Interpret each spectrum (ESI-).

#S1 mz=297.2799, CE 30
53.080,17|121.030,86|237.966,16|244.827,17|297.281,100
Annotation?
Tentative composition C19H37O2-. A better scan would help confirm this. The spectrum may be mixed. Observed at 22.5 min.

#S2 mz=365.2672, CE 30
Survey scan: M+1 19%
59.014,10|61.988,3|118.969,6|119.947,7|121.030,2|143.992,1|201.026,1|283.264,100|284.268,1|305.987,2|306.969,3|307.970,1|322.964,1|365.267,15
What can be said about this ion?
Tentative composition C20H38NaO4-. This ion alone may not settle the call. (p = 0.80). Observed at 22.5 min.

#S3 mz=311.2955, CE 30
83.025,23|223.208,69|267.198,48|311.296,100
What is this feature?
Composition C20H39O2-; not identified further. A better scan would help confirm this. The spectrum may be mixed. Observed at 22.5 min.

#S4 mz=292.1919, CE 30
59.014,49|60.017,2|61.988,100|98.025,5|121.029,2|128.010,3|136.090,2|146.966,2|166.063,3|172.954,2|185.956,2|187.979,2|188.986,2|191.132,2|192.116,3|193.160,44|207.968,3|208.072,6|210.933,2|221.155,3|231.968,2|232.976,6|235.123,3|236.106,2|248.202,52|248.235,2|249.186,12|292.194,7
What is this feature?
Precursor loses CO2 to 248.202. Tentative composition C17H26NO3-. This ion alone may not settle the call. (p = 0.62) The spectrum may be mixed. Observed at 22.5 min.

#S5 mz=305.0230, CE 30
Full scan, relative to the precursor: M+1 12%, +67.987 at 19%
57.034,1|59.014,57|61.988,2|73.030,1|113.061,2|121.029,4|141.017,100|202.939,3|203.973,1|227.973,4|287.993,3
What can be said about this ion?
Probably not a sample metabolite as such: salt cluster ion, C8H12O8Na3-. (p = 0.97). Observed at 22.5 min.

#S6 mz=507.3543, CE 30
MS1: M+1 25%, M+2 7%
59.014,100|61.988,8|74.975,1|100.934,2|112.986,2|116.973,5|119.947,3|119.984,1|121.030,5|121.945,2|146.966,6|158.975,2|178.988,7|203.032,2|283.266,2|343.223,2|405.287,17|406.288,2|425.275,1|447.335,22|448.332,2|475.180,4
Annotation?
Precursor loses C2H4O2 to 447.335. Formula candidates: C27H47N4O5- (52% of fragment height). Observed at 22.5 min.

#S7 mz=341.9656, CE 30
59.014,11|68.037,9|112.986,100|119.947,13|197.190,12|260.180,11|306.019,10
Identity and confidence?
Likely inorganic or metal-containing ion. A better scan would help confirm this. (p = 0.78). Observed at 22.5 min.

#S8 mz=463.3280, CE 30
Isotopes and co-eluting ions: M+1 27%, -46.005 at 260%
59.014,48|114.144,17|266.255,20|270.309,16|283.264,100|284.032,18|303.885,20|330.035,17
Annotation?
Precursor loses C6H12O6 to 283.264. Tentative composition C24H47O8-. This ion alone may not settle the call. (p = 0.85). Observed at 22.5 min.

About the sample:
Mass spectrometer: Thermo Orbitrap ID-X Tribrid
Method: negative mode lipidomics, C18
Run type: pooled QC
Sample: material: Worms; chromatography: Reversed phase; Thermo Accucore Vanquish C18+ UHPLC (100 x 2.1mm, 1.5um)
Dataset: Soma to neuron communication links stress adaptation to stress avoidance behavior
